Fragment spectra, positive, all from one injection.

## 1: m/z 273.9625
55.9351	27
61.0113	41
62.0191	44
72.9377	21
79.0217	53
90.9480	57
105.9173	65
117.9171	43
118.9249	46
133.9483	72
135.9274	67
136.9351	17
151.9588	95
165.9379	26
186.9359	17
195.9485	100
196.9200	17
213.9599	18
Reads as inorganic or metal-containing ion. Retention time: 76 s.

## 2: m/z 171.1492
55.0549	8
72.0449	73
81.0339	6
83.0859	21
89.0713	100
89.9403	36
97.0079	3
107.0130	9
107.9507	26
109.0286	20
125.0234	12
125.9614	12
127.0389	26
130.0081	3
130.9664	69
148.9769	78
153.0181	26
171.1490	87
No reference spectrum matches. No confident formula. Low-mass fragments fit 89.0713 C3H9N2O+, 83.0859 C6H11+, 72.0449 C3H6NO+. Retention time: 75 s.

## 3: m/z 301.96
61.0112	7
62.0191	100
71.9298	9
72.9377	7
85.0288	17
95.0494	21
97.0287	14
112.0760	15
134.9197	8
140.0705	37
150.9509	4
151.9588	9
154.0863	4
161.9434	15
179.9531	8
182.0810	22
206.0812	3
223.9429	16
Reads as inorganic or metal-containing ion. This scan alone may not settle the call. Retention time: 74 s.

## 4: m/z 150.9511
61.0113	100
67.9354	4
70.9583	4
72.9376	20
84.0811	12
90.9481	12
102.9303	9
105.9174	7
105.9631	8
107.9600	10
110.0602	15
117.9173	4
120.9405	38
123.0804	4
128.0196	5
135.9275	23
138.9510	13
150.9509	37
Reads as inorganic or metal-containing ion. Retention time: 75 s.

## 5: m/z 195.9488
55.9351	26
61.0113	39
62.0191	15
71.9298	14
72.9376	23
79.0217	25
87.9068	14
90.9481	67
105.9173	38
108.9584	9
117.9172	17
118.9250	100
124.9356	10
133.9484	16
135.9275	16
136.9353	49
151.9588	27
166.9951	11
Reads as inorganic or metal-containing ion. Retention time: 76 s.

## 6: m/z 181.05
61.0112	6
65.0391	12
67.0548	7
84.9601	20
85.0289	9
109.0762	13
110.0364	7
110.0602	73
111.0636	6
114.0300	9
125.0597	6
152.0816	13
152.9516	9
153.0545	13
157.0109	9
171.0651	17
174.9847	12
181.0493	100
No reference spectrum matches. No confident formula. Low-mass fragments fit 153.0545 C8H9O3+, 125.0597 C7H9O2+, 85.0289 C4H5O2+, 65.0391 C5H5+. Retention time: 75 s.

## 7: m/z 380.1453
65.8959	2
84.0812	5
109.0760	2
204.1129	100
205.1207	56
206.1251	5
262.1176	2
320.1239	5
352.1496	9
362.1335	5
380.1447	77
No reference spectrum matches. No confident formula. Low-mass fragments fit 84.0812 C5H10N+. Retention time: 75 s.

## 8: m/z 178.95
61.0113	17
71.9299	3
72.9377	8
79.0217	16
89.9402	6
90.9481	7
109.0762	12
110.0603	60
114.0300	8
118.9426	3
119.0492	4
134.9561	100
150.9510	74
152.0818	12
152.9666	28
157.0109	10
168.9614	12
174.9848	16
Reads as inorganic or metal-containing ion. Retention time: 75 s.

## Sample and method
Organism or sample type: Euphorbiaceae
Acquired on: Q-Exactive Plus
Preparation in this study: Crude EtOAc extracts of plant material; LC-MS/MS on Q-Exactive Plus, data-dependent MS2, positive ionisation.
This injection: material: plant crude extract; method: Q-Exactive Plus, ddMS2, positive mode; setting: New Caledonia; extract: ethyl acetate
Data set: New Caledonian Euphorbiaceae part2
MassIVE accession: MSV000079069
